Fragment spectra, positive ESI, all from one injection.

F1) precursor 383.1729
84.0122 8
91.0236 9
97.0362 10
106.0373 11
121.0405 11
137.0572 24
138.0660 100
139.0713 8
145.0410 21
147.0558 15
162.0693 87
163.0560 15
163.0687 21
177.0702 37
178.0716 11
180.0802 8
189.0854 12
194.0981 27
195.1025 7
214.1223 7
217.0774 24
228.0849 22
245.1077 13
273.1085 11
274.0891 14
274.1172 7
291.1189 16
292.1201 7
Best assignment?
Fragments with one fitting formula: 138.0660 C6H8N3O+. Eluted at 1.9 min.

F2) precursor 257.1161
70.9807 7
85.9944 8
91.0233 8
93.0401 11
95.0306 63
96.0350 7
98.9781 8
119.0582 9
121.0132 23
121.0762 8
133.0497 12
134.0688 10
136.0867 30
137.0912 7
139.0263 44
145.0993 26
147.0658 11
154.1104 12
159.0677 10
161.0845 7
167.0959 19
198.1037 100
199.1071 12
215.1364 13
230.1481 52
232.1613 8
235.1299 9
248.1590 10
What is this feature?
Fragments with one fitting formula: 136.0867 C7H10N3+, 121.0762 C7H9N2+. Eluted at 1.9 min.

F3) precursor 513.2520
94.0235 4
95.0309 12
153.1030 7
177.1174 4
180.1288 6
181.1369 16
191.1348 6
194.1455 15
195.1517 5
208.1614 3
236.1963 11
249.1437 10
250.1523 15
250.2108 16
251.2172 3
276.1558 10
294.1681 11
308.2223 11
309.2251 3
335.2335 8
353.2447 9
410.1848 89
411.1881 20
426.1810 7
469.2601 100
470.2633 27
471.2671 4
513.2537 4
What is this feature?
Neutral losses: CO2 to 469.2601. Fragments with one fitting formula: 153.1030 C8H13N2O+. Eluted at 1.9 min.

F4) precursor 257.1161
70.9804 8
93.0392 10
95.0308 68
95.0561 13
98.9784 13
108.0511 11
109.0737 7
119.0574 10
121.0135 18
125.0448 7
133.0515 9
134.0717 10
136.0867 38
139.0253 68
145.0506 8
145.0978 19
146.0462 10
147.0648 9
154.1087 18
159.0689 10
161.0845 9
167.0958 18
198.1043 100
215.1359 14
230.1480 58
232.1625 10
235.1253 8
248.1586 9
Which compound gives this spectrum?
Fragments with one fitting formula: 154.1087 C6H12N5+, 136.0867 C7H10N3+. Eluted at 1.9 min.

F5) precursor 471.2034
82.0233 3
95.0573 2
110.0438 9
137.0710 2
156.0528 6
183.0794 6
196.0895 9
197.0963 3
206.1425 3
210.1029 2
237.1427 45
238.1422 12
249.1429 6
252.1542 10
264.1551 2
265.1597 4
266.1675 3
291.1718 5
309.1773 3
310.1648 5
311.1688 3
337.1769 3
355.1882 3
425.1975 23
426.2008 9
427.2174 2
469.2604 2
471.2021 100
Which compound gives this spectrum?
Neutral losses: CH2O2 to 425.1975. Fragments with one fitting formula: 137.0710 C7H9N2O+. Eluted at 1.9 min.

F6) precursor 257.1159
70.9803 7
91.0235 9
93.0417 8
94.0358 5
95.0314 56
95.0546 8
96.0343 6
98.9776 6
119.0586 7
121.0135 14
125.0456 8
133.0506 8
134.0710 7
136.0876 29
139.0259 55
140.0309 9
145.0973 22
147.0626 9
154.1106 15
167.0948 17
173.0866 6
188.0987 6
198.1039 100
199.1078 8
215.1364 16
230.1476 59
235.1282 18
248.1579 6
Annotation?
Fragments with one fitting formula: 134.0710 C7H8N3+. Eluted at 2.0 min.

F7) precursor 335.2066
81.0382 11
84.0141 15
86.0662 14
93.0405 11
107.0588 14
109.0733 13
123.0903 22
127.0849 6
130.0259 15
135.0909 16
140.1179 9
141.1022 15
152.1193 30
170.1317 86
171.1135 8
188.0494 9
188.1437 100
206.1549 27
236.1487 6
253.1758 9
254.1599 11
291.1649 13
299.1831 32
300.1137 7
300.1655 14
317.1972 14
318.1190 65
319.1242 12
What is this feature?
Fragments with one fitting formula: 140.1179 C7H14N3+, 135.0909 C8H11N2+. Eluted at 2.0 min.

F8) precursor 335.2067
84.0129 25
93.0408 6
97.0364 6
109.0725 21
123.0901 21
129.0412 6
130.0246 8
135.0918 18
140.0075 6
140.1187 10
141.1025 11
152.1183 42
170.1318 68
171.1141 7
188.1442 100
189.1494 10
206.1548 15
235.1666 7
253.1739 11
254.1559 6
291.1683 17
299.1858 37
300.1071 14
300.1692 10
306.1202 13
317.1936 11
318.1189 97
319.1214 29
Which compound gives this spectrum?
Neutral losses: 2 H2O to 299.1858. Fragments with one fitting formula: 141.1025 C7H13N2O+, 135.0918 C8H11N2+. Eluted at 2.0 min.

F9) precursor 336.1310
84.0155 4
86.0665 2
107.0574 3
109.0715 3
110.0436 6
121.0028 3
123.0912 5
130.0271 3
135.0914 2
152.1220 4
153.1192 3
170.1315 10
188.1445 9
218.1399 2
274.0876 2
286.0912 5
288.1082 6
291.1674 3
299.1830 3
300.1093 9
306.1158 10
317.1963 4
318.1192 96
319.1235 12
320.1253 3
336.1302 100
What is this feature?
Neutral losses: H2O to 318.1192. Candidate ion formulas, none certain: C14H18N5O5+, score 0.55. If right, neutral C14H17N5O5, [M+H]+. If C14H18N5O5+: main product ions: 318.1192 C14H16N5O4+, 300.1093 C14H14N5O3+, 288.1082 C13H14N5O3+, 123.0912 C7H11N2+. Eluted at 2.1 min.

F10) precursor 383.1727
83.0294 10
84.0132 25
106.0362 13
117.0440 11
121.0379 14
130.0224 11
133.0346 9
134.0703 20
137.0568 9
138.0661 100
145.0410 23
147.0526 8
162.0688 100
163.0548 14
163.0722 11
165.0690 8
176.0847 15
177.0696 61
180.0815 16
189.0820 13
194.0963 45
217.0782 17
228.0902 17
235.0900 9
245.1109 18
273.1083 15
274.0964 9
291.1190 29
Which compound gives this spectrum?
Fragments with one fitting formula: 138.0661 C6H8N3O+, 117.0440 C7H5N2+. Eluted at 2.1 min.

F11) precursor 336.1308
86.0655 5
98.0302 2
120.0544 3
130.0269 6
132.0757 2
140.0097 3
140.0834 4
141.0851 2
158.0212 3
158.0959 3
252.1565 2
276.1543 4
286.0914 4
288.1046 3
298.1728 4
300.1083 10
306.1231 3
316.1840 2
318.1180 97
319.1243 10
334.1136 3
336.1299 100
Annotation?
Candidate ion formulas, none certain: C13H22NO9+, score 0.47. Eluted at 2.2 min.

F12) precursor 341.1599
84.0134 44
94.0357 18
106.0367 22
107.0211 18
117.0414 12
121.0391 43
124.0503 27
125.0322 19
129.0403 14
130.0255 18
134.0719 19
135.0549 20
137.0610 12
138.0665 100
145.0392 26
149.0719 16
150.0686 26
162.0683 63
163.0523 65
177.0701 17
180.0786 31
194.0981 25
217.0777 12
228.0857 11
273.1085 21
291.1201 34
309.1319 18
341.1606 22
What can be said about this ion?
Neutral losses: CH4O to 309.1319. Fragments with one fitting formula: 124.0503 C5H6N3O+. Eluted at 2.2 min.

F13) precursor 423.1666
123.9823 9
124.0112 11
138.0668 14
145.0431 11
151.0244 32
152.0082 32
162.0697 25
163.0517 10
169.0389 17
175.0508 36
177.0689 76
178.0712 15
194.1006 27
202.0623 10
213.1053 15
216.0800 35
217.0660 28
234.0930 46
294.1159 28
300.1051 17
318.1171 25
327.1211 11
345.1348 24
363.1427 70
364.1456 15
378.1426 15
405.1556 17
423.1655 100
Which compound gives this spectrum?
Tentative composition C21H27O9+. This spectrum alone may not be enough to confirm it. Eluted at 2.2 min.

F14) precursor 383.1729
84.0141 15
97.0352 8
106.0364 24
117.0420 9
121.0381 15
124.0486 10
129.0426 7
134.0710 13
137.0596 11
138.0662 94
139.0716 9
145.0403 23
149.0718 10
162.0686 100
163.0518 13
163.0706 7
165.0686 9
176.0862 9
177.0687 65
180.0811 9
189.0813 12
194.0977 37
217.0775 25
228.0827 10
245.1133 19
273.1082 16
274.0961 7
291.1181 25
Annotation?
Fragments with one fitting formula: 134.0710 C7H8N3+. Eluted at 2.2 min.

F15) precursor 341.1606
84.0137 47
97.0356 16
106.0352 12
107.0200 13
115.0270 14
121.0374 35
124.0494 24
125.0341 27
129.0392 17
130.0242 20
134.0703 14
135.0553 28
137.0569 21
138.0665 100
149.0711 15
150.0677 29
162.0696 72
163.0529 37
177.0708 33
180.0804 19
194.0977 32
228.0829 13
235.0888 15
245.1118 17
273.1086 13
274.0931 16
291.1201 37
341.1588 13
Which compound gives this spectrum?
Fragments with one fitting formula: 125.0341 C5H5N2O2+. Eluted at 2.2 min.

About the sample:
Organism: Tricholoma inamoenum
Acquired on: impact HD
Setting: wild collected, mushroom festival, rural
Material: mushroom fruiting body tissue
Extract: methanol
Project: Mount Pisgah Mushrooms 2019 Samples
Repository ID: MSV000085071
